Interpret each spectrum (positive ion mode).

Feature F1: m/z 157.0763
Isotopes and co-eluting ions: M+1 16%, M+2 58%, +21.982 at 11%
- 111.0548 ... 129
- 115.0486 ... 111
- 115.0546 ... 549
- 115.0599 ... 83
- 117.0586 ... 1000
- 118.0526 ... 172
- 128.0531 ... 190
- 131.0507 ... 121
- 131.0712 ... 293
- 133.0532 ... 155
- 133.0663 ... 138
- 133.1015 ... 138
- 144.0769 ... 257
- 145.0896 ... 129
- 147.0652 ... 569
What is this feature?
Composition C10H9N2+; not identified further. A better scan would help confirm this. Much of the strong signal is not assigned to this ion. tR 1.6 min. CE 15.

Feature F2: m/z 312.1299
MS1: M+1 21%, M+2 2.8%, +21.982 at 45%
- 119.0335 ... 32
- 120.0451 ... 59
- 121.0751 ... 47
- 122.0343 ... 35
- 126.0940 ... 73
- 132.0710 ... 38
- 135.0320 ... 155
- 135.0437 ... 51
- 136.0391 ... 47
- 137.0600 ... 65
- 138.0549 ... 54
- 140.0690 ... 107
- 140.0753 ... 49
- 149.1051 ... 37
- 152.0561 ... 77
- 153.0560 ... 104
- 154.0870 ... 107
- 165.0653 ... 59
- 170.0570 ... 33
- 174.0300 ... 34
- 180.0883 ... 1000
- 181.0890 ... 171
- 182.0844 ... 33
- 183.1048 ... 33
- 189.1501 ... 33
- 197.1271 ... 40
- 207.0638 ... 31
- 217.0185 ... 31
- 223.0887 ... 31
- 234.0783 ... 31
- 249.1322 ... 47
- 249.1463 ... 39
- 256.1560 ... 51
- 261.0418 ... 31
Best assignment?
Likely formula C12H17N5O5 ([M+H]+, ion C12H18N5O5+). tR 1.9 min. CE 15.
Ranked candidates for C12H17N5O5 [M+H]+: N2,N2-Dimethylguanosine, CN(C)c1nc2c(ncn2C2OC(CO)C(O)C2O)c(=O)[nH]1 0.25; other 0.75
Assigned peaks: 120.0451: C7H6NO+; 121.0751: C7H9N2+; 135.0437: C8H7O2+; 136.0391: C7H6NO2+; 137.0600: C8H9O2+; 138.0549: C7H8NO2+; 153.0560: C8H9O3+; 154.0870: C8H12NO2+; 165.0653: C8H9N2O2+; 180.0883: C7H10N5O+

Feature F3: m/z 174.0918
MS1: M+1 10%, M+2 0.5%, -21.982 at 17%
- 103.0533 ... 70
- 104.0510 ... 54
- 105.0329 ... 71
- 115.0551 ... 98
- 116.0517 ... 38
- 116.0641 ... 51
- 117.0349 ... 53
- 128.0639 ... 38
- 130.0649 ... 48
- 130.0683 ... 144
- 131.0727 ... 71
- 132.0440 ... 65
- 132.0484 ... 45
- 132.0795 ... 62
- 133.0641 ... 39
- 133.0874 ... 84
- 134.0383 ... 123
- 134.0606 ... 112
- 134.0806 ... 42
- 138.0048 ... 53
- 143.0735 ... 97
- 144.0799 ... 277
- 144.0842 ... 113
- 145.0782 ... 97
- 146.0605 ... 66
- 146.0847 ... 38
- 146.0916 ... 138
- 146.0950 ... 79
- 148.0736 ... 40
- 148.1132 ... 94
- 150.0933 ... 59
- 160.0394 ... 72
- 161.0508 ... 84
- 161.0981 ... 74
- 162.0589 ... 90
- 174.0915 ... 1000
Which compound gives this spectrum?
Best ion formula, uncertain: C11H12NO+. tR 1.9 min. CE 15.

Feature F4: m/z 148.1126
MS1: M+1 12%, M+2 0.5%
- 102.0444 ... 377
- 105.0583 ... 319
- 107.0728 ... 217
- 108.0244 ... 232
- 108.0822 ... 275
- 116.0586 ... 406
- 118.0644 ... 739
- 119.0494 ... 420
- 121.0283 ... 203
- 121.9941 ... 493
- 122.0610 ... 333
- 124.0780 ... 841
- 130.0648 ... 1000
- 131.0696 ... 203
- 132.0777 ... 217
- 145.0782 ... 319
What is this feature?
Fragments with one fitting formula: 108.0822 C7H10N+. tR 1.9 min. CE 15.

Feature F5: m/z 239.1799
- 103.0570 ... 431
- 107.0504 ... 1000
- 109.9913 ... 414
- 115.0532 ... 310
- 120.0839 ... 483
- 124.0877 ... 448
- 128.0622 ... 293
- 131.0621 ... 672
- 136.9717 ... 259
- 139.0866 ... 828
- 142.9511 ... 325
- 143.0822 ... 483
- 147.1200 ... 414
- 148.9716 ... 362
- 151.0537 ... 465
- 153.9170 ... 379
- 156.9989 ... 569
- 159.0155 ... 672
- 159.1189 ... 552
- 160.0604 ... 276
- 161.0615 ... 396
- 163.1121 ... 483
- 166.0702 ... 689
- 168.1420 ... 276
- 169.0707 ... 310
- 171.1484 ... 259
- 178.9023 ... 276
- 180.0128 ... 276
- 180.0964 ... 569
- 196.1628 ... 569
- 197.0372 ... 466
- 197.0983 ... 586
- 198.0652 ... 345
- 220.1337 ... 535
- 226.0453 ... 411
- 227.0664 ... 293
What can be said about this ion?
Best ion formula, uncertain: C18H23+. May be an in-source fragment. Much of the strong signal is not assigned to this ion. The spectrum may be mixed. tR 2.9 min. CE 15.

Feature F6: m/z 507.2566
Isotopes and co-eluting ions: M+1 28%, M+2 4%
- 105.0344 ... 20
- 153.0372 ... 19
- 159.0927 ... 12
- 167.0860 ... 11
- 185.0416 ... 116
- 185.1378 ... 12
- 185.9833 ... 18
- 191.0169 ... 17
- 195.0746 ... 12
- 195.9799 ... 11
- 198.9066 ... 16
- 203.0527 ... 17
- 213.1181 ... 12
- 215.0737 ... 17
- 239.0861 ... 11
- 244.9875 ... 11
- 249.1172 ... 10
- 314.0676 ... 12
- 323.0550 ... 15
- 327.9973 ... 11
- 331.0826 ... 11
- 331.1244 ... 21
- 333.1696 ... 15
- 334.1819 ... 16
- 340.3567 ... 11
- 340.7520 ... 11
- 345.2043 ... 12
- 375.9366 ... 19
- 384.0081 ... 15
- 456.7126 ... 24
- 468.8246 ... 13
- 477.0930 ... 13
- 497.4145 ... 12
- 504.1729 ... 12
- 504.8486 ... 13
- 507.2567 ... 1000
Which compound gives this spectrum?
Best ion formula, uncertain: C25H40NaO9+. tR 3.1 min. CE 15.

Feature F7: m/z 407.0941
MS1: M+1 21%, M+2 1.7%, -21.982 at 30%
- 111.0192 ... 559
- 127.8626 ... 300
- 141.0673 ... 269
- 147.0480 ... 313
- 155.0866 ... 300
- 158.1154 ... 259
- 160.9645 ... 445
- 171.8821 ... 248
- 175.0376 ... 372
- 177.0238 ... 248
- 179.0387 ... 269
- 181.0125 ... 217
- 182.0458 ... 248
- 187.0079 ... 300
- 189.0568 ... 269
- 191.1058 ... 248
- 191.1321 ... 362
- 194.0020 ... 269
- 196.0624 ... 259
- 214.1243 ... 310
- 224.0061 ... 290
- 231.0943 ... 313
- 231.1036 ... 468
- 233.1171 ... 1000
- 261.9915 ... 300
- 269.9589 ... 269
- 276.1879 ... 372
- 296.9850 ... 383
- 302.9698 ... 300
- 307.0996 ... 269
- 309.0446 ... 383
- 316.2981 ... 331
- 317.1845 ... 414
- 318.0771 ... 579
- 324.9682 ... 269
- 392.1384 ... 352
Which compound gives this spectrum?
Fragments with one fitting formula: 155.0866 C12H11+. Candidate ion formulas, none certain: C11H21N4NaO9P+ 0.10. tR 3.6 min. CE 15.

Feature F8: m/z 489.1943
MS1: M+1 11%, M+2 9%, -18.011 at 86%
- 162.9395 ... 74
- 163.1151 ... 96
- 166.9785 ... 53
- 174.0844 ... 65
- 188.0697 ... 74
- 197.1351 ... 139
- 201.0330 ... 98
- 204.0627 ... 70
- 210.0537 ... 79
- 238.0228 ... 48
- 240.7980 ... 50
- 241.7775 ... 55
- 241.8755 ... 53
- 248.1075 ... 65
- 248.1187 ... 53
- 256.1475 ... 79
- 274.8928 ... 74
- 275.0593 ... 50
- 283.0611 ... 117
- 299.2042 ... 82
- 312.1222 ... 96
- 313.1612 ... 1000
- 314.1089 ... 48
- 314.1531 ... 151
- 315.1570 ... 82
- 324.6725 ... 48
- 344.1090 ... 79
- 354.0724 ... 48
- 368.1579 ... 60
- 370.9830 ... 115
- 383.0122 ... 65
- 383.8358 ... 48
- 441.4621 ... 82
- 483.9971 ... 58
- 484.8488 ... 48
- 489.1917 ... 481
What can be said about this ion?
Losses from the precursor: C6H8O6 to 313.1612. Candidate ion formulas, none certain: C26H33O7S+ 0.09. tR 4.1 min. CE 15.

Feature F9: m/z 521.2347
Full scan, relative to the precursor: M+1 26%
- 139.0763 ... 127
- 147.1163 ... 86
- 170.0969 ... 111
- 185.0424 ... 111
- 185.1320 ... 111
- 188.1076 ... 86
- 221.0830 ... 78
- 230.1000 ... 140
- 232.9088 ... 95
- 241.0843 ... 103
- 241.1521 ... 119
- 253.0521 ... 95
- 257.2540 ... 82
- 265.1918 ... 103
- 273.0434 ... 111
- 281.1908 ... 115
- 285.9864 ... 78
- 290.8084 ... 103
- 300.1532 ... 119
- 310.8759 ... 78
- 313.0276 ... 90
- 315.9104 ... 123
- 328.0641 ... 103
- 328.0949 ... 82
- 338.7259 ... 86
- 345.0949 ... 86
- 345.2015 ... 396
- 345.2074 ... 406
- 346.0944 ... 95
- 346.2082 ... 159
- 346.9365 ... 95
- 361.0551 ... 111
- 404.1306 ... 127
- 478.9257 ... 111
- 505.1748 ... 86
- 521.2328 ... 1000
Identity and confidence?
Losses from the precursor: C6H8O6 to 345.2015. Fragments with one fitting formula: 170.0969 C12H12N+. tR 4.2 min. CE 15.

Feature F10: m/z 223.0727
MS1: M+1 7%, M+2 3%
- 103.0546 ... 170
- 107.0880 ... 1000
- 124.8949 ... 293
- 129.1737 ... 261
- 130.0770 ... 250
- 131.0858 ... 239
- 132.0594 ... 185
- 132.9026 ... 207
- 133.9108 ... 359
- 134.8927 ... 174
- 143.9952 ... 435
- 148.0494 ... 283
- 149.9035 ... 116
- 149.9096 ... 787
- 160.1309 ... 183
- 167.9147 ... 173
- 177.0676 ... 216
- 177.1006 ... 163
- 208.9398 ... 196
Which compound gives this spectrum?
Losses from the precursor: CH2O2 to 177.0676. Fragments with one fitting formula: 131.0858 C10H11+, 103.0546 C8H7+. tR 4.5 min. CE 15.

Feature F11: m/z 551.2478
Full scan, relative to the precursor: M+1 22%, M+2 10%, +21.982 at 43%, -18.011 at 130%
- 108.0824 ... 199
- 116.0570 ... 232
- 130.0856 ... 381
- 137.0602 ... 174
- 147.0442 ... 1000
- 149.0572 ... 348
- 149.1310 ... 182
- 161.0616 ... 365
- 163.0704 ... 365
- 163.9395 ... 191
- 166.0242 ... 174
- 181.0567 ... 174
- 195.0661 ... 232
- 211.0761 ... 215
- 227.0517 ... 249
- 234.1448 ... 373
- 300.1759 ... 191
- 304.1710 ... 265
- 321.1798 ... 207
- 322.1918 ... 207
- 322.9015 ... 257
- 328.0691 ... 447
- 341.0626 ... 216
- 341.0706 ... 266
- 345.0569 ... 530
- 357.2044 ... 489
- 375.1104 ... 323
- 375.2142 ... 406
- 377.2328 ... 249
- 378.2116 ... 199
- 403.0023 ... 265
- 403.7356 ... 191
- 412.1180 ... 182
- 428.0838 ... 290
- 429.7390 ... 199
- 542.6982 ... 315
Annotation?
Losses from the precursor: C6H8O6 to 375.2142. tR 4.7 min. CE 15.

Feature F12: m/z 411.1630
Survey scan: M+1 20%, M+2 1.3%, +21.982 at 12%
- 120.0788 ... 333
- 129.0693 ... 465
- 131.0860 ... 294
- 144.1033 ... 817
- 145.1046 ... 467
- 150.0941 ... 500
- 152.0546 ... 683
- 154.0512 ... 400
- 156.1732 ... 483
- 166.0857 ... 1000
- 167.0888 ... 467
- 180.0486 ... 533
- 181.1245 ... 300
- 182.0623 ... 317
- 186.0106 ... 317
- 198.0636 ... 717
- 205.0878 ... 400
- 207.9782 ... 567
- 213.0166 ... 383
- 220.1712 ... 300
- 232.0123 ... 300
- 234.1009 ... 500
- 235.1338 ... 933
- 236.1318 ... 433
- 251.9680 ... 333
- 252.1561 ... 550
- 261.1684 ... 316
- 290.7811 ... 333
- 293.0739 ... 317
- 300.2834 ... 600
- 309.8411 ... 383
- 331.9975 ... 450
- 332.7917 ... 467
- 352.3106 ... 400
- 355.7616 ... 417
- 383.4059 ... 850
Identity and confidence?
Losses from the precursor: C6H8O6 to 235.1338. Fragments with one fitting formula: 144.1033 C7H14NO2+, 131.0860 C10H11+. tR 4.8 min. CE 15.

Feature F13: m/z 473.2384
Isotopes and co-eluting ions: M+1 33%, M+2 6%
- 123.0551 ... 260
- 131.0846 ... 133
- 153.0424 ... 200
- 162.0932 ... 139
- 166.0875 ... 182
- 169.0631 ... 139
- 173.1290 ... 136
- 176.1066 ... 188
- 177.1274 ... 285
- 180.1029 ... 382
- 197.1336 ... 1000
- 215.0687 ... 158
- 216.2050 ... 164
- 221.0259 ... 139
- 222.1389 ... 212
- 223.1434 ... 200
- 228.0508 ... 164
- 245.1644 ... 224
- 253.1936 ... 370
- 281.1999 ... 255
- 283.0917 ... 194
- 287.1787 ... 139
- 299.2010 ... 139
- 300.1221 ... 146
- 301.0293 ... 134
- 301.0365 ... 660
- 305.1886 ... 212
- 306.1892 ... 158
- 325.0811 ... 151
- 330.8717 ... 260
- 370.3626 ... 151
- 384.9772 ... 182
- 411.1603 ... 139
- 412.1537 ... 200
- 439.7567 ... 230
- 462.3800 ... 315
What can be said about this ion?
No annotation. tR 5.2 min. CE 15.

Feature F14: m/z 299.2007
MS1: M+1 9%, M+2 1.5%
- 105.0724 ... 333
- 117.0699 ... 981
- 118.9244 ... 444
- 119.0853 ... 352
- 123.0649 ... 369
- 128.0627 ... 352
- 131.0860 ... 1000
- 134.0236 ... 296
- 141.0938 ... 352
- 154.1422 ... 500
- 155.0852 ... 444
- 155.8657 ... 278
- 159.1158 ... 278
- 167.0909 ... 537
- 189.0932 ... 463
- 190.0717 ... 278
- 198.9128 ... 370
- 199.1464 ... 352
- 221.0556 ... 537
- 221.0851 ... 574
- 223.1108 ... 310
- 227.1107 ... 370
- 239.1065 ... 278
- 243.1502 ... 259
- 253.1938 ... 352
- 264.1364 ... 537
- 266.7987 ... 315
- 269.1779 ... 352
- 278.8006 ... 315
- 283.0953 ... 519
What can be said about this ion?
Best ion formula, uncertain: C20H27O2+. Much of the strong signal is not assigned to this ion. tR 5.2 min. CE 15.

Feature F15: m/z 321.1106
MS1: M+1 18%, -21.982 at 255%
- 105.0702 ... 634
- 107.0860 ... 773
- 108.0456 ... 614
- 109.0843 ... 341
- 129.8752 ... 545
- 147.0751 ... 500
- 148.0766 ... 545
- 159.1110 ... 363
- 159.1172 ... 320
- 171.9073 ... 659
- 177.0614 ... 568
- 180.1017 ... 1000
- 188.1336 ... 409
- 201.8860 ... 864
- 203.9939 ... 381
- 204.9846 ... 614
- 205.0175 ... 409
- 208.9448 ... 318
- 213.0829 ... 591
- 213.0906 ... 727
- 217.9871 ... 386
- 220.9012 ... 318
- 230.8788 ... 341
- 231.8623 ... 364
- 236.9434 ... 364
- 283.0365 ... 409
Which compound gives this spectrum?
Composition C18H18NaO4+; not identified further. This ion alone may not settle the call. Much of the strong signal is not assigned to this ion. tR 5.4 min. CE 15.

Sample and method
MS platform: Waters SYNAPT G2-S
